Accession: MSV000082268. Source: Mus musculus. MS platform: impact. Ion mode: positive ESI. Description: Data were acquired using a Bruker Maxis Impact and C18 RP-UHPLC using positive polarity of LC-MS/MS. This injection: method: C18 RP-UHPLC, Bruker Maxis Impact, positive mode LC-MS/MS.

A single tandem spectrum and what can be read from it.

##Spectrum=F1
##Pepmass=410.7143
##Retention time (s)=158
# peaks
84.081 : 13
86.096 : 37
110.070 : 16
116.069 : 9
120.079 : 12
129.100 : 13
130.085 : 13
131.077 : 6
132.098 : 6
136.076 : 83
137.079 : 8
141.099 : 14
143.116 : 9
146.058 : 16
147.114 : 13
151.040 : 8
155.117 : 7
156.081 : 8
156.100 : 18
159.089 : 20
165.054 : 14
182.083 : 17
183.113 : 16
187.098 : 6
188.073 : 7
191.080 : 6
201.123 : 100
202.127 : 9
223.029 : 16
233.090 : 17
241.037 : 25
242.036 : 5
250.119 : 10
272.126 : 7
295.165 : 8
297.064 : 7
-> By mass alone: 156.081 C11H10N+, 86.096 C5H12N+, 84.081 C5H10N+. Often a marker: 86.096 (leucine or isoleucine immonium); isomers are possible.
